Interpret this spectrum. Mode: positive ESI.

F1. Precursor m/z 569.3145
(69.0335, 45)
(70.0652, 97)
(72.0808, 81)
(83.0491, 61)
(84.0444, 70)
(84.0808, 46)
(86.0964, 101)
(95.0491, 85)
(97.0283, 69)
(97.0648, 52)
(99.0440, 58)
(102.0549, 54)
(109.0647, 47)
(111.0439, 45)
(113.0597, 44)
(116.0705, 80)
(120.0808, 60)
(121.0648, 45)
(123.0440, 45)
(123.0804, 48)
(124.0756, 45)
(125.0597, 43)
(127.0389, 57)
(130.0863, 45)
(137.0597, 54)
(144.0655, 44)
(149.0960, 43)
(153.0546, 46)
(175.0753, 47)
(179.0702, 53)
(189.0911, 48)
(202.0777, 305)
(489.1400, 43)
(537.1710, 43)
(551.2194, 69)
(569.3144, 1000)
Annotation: Fragments with one fitting formula: 153.0546 C8H9O3+, 149.0960 C10H13O+, 144.0655 C6H10NO3+, 137.0597 C8H9O2+, 130.0863 C6H12NO2+, 127.0389 C6H7O3+, 125.0597 C7H9O2+, 124.0756 C7H10NO+, 123.0440 C7H7O2+, 121.0648 C8H9O+, 120.0808 C8H10N+, 116.0705 C5H10NO2+, 113.0597 C6H9O2+, 111.0439 C6H7O2+, 109.0647 C7H9O+, 102.0549 C4H8NO2+, 99.0440 C5H7O2+, 97.0648 C6H9O+, 97.0283 C5H5O2+, 95.0491 C6H7O+, 86.0964 C5H12N+, 84.0808 C5H10N+, 84.0444 C4H6NO+, 83.0491 C5H7O+, 72.0808 C4H10N+, 70.0652 C4H8N+, 69.0335 C4H5O+. Often a marker: 120.0808 (phenylalanine immonium), 86.0964 (leucine or isoleucine immonium), 84.0808 (lysine or pipecolate immonium); isomers are possible. Eluted at 4.0 min.

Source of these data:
Source given for the study: environmental samples
Preparation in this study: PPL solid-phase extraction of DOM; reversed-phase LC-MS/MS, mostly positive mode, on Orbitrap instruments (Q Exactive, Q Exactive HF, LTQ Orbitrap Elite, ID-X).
Method: laboratory 19
Extract: PPL solid-phase extraction
Material: algae extract 5% in marine DOM
Dataset: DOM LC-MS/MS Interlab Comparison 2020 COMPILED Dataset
